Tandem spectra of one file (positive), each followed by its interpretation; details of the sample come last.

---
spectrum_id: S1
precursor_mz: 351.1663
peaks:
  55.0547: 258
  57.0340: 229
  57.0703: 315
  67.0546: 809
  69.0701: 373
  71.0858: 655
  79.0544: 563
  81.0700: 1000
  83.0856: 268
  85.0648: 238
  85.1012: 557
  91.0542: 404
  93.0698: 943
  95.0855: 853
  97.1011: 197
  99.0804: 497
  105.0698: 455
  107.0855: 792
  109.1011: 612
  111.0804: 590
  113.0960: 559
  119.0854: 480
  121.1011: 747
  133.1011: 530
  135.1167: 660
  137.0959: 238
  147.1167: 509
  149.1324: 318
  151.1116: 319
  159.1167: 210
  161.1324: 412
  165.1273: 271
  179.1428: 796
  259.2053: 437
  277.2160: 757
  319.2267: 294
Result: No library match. Formula: undetermined. By mass alone: 165.1273 C11H17O+, 161.1324 C12H17+, 159.1167 C12H15+, 151.1116 C10H15O+, 149.1324 C11H17+, 147.1167 C11H15+, 137.0959 C9H13O+, 119.0854 C9H11+, 113.0960 C7H13O+, 111.0804 C7H11O+, 109.1011 C8H13+, 107.0855 C8H11+, 105.0698 C8H9+, 99.0804 C6H11O+, 97.1011 C7H13+, 95.0855 C7H11+, 93.0698 C7H9+, 91.0542 C7H7+, 85.1012 C6H13+, 85.0648 C5H9O+, 83.0856 C6H11+, 81.0700 C6H9+, 79.0544 C6H7+, 71.0858 C5H11+, 69.0701 C5H9+, 67.0546 C5H7+, 57.0703 C4H9+. Retention time: 6.0 min.

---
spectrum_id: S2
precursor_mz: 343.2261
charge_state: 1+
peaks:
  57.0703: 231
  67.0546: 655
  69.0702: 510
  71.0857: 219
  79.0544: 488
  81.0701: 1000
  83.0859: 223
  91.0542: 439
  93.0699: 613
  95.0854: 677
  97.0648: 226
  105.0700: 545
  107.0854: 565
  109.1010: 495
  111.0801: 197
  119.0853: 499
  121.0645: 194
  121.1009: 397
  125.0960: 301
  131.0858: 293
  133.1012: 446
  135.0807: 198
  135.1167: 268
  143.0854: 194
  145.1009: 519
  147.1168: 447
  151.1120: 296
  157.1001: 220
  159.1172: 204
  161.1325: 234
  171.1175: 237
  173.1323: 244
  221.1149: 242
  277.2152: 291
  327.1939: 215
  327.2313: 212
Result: Best ion formula, uncertain: C22H31O3+. This scan alone may not settle the call. Retention time: 6.0 min.
Fragment ions: 57.0703 C4H9+ | 67.0546 C5H7+ | 69.0702 C5H9+ | 71.0857 C5H11+ | 79.0544 C6H7+ | 81.0701 C6H9+ | 83.0859 C6H11+ | 91.0542 C7H7+ | 93.0699 C7H9+ | 95.0854 C7H11+ | 97.0648 C6H9O+ | 105.0700 C8H9+ | 107.0854 C8H11+ | 109.1010 C8H13+ | 111.0801 C7H11O+ | 119.0853 C9H11+ | 121.0645 C8H9O+ | 125.0960 C8H13O+ | 131.0858 C10H11+ | 135.0807 C9H11O+ | 143.0854 C11H11+ | 145.1009 C11H13+ | 147.1168 C11H15+ | 151.1120 C10H15O+ | 159.1172 C12H15+ | 161.1325 C12H17+ | 171.1175 C13H15+ | 173.1323 C13H17+ | 277.2152 C18H29O2+ loss of C4H2O

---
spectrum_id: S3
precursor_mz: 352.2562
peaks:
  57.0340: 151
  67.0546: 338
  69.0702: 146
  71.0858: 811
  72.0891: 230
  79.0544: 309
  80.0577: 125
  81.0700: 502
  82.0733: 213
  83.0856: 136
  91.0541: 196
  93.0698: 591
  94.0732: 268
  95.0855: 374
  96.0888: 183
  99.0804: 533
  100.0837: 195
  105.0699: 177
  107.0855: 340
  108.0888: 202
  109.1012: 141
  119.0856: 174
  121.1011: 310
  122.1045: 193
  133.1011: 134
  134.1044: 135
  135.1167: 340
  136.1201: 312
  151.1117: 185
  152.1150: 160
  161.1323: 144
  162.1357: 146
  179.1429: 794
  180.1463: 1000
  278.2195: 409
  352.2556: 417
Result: Composition C21H35O4+; not identified further. The selected precursor is its M+1 isotope peak. Retention time: 6.0 min.

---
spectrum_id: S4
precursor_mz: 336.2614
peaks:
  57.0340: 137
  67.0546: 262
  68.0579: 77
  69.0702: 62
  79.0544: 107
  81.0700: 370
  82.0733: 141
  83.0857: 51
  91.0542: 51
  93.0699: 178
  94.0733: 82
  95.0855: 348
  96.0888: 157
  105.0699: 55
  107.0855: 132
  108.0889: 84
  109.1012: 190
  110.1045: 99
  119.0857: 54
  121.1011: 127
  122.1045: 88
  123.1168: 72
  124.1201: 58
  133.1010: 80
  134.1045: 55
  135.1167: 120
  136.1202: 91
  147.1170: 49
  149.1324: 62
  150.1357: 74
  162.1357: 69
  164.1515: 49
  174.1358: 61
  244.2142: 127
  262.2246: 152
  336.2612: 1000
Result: Composition C21H35O3+; not identified further. The selected precursor is its M+1 isotope peak. Retention time: 6.0 min.

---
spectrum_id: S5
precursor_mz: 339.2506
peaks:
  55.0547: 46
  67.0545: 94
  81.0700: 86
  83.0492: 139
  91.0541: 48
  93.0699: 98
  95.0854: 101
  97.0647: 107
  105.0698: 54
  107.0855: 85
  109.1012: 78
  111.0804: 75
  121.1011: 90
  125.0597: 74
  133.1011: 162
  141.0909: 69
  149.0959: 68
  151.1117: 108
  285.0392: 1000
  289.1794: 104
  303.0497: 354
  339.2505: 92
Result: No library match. Formula: undetermined. By mass alone: 125.0597 C7H9O2+, 111.0804 C7H11O+, 109.1012 C8H13+, 107.0855 C8H11+, 105.0698 C8H9+, 97.0647 C6H9O+, 95.0854 C7H11+, 93.0699 C7H9+, 83.0492 C5H7O+, 81.0700 C6H9+, 67.0545 C5H7+. Retention time: 6.0 min.

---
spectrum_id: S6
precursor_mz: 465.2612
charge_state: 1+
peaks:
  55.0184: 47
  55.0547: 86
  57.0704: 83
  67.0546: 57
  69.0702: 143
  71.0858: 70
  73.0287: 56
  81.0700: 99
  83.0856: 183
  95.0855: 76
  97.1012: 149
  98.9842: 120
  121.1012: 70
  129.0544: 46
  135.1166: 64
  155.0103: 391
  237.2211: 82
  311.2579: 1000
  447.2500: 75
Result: Tentatively the lipid LPG 16:1 (C22H43O9P, [M+H-H2O]+). Retention time: 6.0 min.
Fragment ions: 55.0184 C3H3O+ | 55.0547 C4H7+ | 57.0704 C4H9+ | 67.0546 C5H7+ | 69.0702 C5H9+ | 71.0858 C5H11+ | 73.0287 C3H5O2+ | 81.0700 C6H9+ | 83.0856 C6H11+ | 95.0855 C7H11+ | 97.1012 C7H13+ | 98.9842 H4O4P+ | 129.0544 C6H9O3+ | 155.0103 C3H8O5P+ | 237.2211 C16H29O+ | 311.2579 C19H35O3+ | 447.2500 C22H40O7P+ loss of H2O

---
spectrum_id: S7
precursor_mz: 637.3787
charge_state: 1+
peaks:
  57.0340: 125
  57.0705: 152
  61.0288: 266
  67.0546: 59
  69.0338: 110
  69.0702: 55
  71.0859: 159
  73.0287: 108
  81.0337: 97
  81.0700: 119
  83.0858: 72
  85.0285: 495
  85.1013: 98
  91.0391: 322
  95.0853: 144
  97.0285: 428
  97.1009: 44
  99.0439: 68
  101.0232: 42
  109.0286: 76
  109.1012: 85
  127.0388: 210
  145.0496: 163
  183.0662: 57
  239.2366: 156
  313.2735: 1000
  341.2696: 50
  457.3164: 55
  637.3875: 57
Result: Best ion formula, uncertain: C31H57O13+. Retention time: 6.1 min.
Fragment ions: 57.0340 C3H5O+ | 57.0705 C4H9+ | 61.0288 C2H5O2+ | 67.0546 C5H7+ | 69.0338 C4H5O+ | 69.0702 C5H9+ | 71.0859 C5H11+ | 73.0287 C3H5O2+ | 81.0337 C5H5O+ | 81.0700 C6H9+ | 83.0858 C6H11+ | 85.0285 C4H5O2+ | 85.1013 C6H13+ | 91.0391 C3H7O3+ | 95.0853 C7H11+ | 97.0285 C5H5O2+ | 97.1009 C7H13+ | 99.0439 C5H7O2+ | 101.0232 C4H5O3+ | 109.0286 C6H5O2+ | 109.1012 C8H13+ | 127.0388 C6H7O3+ | 145.0496 C6H9O4+ | 239.2366 C16H31O+ | 313.2735 C19H37O3+ | 457.3164 C25H45O7+

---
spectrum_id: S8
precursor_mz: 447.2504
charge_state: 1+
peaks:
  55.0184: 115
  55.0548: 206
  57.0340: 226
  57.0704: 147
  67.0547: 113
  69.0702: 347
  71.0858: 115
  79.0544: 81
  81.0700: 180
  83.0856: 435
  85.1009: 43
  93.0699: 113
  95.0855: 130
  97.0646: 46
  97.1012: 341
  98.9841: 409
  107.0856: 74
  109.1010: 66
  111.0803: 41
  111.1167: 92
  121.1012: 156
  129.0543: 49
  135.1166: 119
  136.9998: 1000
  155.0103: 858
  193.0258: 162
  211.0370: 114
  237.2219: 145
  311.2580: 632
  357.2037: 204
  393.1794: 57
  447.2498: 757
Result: Likely formula C27H36O4 ([M+Na]+, ion C27H36NaO4+). This ion alone may not settle the call. Retention time: 6.1 min.
Fragment ions: 55.0184 C3H3O+ | 55.0548 C4H7+ | 57.0340 C3H5O+ | 57.0704 C4H9+ | 67.0547 C5H7+ | 69.0702 C5H9+ | 71.0858 C5H11+ | 79.0544 C6H7+ | 81.0700 C6H9+ | 83.0856 C6H11+ | 85.1009 C6H13+ | 93.0699 C7H9+ | 95.0855 C7H11+ | 97.0646 C6H9O+ | 97.1012 C7H13+ | 107.0856 C8H11+ | 109.1010 C8H13+ | 111.0803 C7H11O+ | 111.1167 C8H15+ | 129.0543 C6H9O3+ | 193.0258 C11H6NaO2+ | 211.0370 C11H8NaO3+ | 237.2219 C16H29O+ | 357.2037 C20H30NaO4+ loss of C7H6 | 447.2498 C27H36NaO4+ (precursor)

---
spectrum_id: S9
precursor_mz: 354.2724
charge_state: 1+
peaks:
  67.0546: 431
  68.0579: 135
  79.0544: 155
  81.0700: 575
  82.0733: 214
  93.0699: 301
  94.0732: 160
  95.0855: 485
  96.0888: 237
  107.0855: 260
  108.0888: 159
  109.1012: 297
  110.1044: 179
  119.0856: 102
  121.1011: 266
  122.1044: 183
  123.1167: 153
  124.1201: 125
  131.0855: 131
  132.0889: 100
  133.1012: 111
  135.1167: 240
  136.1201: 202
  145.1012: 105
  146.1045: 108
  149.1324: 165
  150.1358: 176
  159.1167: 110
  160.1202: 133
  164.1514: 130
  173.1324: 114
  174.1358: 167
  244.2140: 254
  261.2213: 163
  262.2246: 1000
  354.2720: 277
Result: Composition C21H37O4+; not identified further. The selected precursor is its M+1 isotope peak. Retention time: 6.1 min.

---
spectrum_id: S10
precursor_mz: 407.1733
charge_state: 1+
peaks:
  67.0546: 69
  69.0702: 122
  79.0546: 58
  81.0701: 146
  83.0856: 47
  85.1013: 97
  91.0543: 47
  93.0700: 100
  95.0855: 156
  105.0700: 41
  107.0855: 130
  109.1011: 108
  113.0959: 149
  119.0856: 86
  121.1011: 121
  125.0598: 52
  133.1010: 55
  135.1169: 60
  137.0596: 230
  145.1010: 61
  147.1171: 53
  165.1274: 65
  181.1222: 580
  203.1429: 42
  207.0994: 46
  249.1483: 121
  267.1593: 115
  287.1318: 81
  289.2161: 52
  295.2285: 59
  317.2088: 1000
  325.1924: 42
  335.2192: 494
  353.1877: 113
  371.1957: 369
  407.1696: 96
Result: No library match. Formula: undetermined. Mass differences fit HCl to 371.1957. By mass alone: 165.1274 C11H17O+, 147.1171 C11H15+, 145.1010 C11H13+, 137.0596 C8H9O2+, 125.0598 C7H9O2+, 119.0856 C9H11+, 113.0959 C7H13O+, 109.1011 C8H13+, 107.0855 C8H11+, 95.0855 C7H11+, 93.0700 C7H9+, 85.1013 C6H13+, 81.0701 C6H9+, 79.0546 C6H7+, 69.0702 C5H9+, 67.0546 C5H7+. Retention time: 6.1 min.

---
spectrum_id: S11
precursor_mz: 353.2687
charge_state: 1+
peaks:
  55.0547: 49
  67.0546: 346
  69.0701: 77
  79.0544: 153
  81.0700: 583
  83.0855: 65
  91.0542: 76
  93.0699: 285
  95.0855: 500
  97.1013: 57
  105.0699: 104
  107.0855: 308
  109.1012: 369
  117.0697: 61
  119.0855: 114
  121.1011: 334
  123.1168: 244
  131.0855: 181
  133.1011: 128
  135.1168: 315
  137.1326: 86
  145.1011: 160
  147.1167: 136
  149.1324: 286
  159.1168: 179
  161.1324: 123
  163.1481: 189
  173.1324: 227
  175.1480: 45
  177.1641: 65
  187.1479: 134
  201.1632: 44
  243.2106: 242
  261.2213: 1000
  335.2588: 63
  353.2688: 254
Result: Tentatively the lipid MG 18:3 (C21H36O4, [M+H]+). Retention time: 6.1 min.
Fragment ions: 55.0547 C4H7+ | 67.0546 C5H7+ | 69.0701 C5H9+ | 79.0544 C6H7+ | 81.0700 C6H9+ | 83.0855 C6H11+ | 91.0542 C7H7+ | 93.0699 C7H9+ | 95.0855 C7H11+ | 97.1013 C7H13+ | 105.0699 C8H9+ | 107.0855 C8H11+ | 109.1012 C8H13+ | 117.0697 C9H9+ | 119.0855 C9H11+ | 123.1168 C9H15+ | 131.0855 C10H11+ | 137.1326 C10H17+ | 145.1011 C11H13+ | 147.1167 C11H15+ | 149.1324 C11H17+ | 159.1168 C12H15+ | 161.1324 C12H17+ | 163.1481 C12H19+ | 173.1324 C13H17+ | 175.1480 C13H19+ | 177.1641 C13H21+ | 187.1479 C14H19+ | 243.2106 C18H27+ | 261.2213 C18H29O+ loss of C3H8O3 | 335.2588 C21H35O3+ loss of H2O | 353.2688 C21H37O4+ (precursor)

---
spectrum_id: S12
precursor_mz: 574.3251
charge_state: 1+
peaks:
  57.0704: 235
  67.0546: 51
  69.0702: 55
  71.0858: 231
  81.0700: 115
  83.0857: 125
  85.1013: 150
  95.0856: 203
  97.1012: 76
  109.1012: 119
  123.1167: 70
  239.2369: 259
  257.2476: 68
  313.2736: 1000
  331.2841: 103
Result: Tentatively the lipid SQMG 16:0 (C25H48O11S, [M+NH4]+). Retention time: 6.1 min.
Fragment ions: 57.0704 C4H9+ | 67.0546 C5H7+ | 69.0702 C5H9+ | 71.0858 C5H11+ | 81.0700 C6H9+ | 83.0857 C6H11+ | 85.1013 C6H13+ | 95.0856 C7H11+ | 97.1012 C7H13+ | 109.1012 C8H13+ | 123.1167 C9H15+ | 239.2369 C16H31O+ | 257.2476 C16H33O2+ | 313.2736 C19H37O3+ | 331.2841 C19H39O4+

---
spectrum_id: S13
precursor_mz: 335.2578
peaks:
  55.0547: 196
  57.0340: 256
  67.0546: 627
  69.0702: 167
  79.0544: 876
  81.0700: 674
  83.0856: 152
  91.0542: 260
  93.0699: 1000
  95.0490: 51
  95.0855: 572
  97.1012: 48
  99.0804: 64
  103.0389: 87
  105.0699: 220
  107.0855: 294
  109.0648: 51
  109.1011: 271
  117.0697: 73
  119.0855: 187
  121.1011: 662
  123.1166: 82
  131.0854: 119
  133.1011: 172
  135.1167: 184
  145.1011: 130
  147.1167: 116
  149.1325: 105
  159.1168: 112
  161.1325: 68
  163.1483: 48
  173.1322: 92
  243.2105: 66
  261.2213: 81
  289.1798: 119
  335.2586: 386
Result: Tentatively the lipid MG 18:3 (C21H36O4, [M+H-H2O]+). Retention time: 6.1 min.
Fragment ions: 55.0547 C4H7+ | 57.0340 C3H5O+ | 67.0546 C5H7+ | 69.0702 C5H9+ | 79.0544 C6H7+ | 81.0700 C6H9+ | 83.0856 C6H11+ | 91.0542 C7H7+ | 93.0699 C7H9+ | 95.0490 C6H7O+ | 95.0855 C7H11+ | 97.1012 C7H13+ | 99.0804 C6H11O+ | 103.0389 C4H7O3+ | 105.0699 C8H9+ | 107.0855 C8H11+ | 109.0648 C7H9O+ | 109.1011 C8H13+ | 117.0697 C9H9+ | 119.0855 C9H11+ | 123.1166 C9H15+ | 131.0854 C10H11+ | 145.1011 C11H13+ | 147.1167 C11H15+ | 149.1325 C11H17+ | 159.1168 C12H15+ | 161.1325 C12H17+ | 163.1483 C12H19+ | 173.1322 C13H17+ | 243.2105 C18H27+ loss of C3H8O3 | 261.2213 C18H29O+ loss of C3H6O2 | 335.2586 C21H35O3+ (precursor)

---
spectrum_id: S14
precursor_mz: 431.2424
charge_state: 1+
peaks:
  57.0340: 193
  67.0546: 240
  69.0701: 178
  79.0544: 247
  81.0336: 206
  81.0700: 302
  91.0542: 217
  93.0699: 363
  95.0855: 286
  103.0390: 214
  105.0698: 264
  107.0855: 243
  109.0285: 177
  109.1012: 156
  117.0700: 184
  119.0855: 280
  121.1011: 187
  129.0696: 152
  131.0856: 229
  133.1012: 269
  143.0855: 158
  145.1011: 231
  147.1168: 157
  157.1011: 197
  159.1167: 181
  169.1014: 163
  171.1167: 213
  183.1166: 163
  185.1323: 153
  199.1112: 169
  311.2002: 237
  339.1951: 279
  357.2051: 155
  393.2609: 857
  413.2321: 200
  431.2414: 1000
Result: Best ion formula, uncertain: C25H35O6+. This ion alone may not settle the call. Retention time: 6.1 min.
Fragment ions: 57.0340 C3H5O+ | 67.0546 C5H7+ | 69.0701 C5H9+ | 79.0544 C6H7+ | 81.0336 C5H5O+ | 81.0700 C6H9+ | 91.0542 C7H7+ | 93.0699 C7H9+ | 95.0855 C7H11+ | 103.0390 C4H7O3+ | 105.0698 C8H9+ | 107.0855 C8H11+ | 109.0285 C6H5O2+ | 109.1012 C8H13+ | 117.0700 C9H9+ | 119.0855 C9H11+ | 129.0696 C10H9+ | 131.0856 C10H11+ | 143.0855 C11H11+ | 145.1011 C11H13+ | 147.1168 C11H15+ | 157.1011 C12H13+ | 159.1167 C12H15+ | 169.1014 C13H13+ | 171.1167 C13H15+ | 183.1166 C14H15+ | 185.1323 C14H17+ | 199.1112 C14H15O+ | 311.2002 C21H27O2+ | 339.1951 C22H27O3+ loss of C3H8O3 | 357.2051 C22H29O4+ loss of C3H6O2 | 413.2321 C25H33O5+ loss of H2O | 431.2414 C25H35O6+ (precursor)

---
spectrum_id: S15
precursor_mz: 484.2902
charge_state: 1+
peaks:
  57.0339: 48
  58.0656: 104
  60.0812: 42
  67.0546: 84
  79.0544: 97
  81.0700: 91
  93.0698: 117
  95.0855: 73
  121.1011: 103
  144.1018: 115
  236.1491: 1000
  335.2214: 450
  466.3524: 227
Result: Best ion formula, uncertain: C25H42NO8+. Retention time: 6.1 min.
Fragment ions: 57.0339 C3H5O+ | 67.0546 C5H7+ | 79.0544 C6H7+ | 81.0700 C6H9+ | 93.0698 C7H9+ | 95.0855 C7H11+ | 236.1491 C10H22NO5+ | 335.2214 C20H31O4+

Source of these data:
Source given for the study: environmental samples
Acquired on: Q Exactive
Study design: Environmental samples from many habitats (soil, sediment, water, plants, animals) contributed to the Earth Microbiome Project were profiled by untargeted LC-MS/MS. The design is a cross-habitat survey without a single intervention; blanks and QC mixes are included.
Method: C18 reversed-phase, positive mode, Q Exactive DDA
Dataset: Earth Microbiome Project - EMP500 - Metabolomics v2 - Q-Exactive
